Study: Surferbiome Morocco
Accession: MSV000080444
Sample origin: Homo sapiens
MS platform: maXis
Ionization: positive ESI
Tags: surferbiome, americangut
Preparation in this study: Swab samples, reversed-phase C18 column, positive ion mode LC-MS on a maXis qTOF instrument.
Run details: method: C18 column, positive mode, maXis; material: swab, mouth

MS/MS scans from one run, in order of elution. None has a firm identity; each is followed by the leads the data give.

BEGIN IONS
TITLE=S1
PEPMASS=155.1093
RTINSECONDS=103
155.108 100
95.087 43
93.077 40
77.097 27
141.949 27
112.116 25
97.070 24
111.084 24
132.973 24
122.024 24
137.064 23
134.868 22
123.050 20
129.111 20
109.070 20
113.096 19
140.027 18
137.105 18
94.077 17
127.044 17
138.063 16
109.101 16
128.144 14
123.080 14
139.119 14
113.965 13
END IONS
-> Ion formula probably C9H15O2+. A better scan would help confirm this. Much of the strong signal is not assigned to this ion.

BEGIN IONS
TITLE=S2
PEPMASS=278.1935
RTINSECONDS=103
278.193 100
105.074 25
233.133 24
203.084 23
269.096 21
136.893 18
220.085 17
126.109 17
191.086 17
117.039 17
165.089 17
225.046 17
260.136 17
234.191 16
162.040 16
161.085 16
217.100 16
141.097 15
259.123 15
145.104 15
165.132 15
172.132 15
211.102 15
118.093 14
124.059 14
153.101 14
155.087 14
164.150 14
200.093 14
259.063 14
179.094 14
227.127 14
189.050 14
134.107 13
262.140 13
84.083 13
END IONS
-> Ion formula probably C20H24N+. A better scan would help confirm this. Much of the strong signal is not assigned to this ion.

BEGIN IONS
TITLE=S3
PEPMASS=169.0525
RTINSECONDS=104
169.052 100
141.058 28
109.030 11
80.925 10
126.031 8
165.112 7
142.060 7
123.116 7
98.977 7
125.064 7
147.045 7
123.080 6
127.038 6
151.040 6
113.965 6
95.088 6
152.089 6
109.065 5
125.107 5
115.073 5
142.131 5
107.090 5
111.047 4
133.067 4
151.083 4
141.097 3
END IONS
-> Composition C8H9O4+; not identified further. A better scan would help confirm this.

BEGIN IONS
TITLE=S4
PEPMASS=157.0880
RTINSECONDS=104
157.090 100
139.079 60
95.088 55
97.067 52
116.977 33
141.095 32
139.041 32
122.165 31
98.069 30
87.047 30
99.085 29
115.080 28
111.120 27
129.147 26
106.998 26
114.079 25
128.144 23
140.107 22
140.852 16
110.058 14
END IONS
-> Precursor loses C2H4O2 to 97.067. Low-mass fragments fit 97.067 C6H9O+.

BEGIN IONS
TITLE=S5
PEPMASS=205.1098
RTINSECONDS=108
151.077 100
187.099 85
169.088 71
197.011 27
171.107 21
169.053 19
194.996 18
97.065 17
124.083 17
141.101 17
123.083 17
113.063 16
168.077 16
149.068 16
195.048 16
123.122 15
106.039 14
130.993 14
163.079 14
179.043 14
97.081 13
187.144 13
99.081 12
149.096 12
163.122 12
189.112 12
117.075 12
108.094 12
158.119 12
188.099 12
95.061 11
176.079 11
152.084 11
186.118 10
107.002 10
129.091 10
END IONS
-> Ion formula probably C9H17O5+. A better scan would help confirm this.

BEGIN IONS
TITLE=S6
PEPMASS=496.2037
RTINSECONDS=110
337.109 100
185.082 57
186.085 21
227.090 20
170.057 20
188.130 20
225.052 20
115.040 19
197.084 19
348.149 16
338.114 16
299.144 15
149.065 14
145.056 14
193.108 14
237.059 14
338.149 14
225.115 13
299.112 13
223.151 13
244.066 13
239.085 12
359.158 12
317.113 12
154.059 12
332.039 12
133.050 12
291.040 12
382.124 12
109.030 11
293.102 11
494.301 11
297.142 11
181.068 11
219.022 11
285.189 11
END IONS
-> Ion C20H34NO13+, likely [M+NH4]+ of C20H30O13; structure open. A better scan would help confirm this. Confidence 0.75.
Fragment ions: 109.030 C6H5O2+ | 115.040 C5H7O3+ | 133.050 C5H9O4+ | 181.068 C13H9O+ | 185.082 C9H13O4+ | 188.130 C9H18NO3+ | 193.108 C8H17O5+ | 197.084 C10H13O4+ | 223.151 C17H19+ | 225.115 C12H17O4+ | 227.090 C18H11+ | 244.066 C6H14NO9+ | 285.189 C19H25O2+ | 291.040 C10H11O10+ | 317.113 C10H21O11+ | 338.149 C13H24NO9+ | 359.158 C13H27O11+

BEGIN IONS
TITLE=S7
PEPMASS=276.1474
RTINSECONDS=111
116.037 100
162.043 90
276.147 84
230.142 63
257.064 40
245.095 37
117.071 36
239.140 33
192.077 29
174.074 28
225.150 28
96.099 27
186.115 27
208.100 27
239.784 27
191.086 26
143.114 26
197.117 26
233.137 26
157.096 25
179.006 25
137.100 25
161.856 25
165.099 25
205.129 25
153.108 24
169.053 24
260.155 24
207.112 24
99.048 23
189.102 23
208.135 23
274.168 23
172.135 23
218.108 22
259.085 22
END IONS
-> Precursor loses CH2O2 to 230.142. Low-mass fragments fit 117.071 C9H9+.

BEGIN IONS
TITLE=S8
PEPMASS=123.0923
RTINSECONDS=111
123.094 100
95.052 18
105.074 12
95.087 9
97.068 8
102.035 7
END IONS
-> Ion formula probably C7H11N2+.

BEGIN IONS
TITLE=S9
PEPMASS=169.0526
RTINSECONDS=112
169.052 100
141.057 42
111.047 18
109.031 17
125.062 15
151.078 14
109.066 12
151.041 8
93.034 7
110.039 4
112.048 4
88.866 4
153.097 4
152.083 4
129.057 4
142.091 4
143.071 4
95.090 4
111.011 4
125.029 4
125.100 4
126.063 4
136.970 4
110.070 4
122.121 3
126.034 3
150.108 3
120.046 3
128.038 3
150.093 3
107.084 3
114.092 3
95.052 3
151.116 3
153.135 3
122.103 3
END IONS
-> Composition C8H9O4+; not identified further. A better scan would help confirm this. Confidence 0.95.
Fragment ions: 93.034 C6H5O+ loss of C2H4O3 | 125.062 C7H9O2+ loss of CO2 | 141.057 C7H9O3+ loss of CO | 151.041 C8H7O3+ loss of H2O | 169.052 C8H9O4+ precursor

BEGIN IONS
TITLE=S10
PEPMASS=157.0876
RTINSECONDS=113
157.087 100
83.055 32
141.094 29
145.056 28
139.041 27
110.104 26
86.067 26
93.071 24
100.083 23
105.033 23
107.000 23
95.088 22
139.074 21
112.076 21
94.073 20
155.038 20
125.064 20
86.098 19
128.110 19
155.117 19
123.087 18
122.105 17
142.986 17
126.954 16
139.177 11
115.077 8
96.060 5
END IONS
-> Precursor loses C2H2O to 115.077, CH2O2 + H2O to 93.071. Low-mass fragments fit 95.088 C7H11+, 93.071 C7H9+.

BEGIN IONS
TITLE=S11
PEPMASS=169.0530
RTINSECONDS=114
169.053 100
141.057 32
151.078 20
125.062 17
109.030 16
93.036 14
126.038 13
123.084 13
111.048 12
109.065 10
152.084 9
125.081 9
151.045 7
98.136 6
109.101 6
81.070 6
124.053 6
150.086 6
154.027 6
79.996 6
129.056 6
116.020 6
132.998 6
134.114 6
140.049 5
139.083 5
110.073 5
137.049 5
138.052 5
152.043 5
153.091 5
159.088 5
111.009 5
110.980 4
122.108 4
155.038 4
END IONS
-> Precursor loses CO2 to 125.062. Low-mass fragments fit 125.062 C7H9O2+.

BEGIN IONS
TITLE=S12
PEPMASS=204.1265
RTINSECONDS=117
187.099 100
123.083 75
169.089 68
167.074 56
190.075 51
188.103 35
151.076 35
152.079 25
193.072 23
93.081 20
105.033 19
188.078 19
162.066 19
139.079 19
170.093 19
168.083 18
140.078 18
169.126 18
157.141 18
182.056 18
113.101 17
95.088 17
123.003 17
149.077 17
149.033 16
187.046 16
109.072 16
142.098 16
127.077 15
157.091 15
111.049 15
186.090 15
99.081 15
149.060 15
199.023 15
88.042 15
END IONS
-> Composition C9H18NO4+; not identified further. A better scan would help confirm this. Much of the strong signal is not assigned to this ion.

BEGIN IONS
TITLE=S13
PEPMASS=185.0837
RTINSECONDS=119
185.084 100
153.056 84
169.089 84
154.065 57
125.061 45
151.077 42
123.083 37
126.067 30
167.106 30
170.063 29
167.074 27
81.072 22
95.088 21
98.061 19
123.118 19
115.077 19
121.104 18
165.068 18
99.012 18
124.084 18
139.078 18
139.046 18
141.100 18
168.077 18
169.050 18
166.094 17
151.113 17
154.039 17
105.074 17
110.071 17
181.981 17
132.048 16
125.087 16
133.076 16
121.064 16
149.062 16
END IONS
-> Ion formula probably C9H13O4+.

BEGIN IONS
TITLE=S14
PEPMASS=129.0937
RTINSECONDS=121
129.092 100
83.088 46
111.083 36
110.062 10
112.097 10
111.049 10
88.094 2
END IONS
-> Precursor loses H2O to 111.083, CH2O2 to 83.088. Low-mass fragments fit 111.083 C7H11O+, 83.088 C6H11+.

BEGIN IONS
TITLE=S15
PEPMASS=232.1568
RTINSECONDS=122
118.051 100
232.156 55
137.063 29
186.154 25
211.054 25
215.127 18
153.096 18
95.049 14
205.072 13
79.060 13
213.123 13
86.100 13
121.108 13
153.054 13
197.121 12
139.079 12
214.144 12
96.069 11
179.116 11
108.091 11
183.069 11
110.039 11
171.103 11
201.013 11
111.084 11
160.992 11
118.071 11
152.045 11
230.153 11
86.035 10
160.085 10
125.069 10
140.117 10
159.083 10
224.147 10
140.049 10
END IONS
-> Ion formula probably C11H22NO4+. Much of the strong signal is not assigned to this ion.

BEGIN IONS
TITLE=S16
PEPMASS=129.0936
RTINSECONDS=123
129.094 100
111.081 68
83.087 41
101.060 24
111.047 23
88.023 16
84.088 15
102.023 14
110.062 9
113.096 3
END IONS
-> Precursor loses CH2O2 to 83.087. Low-mass fragments fit 83.087 C6H11+.
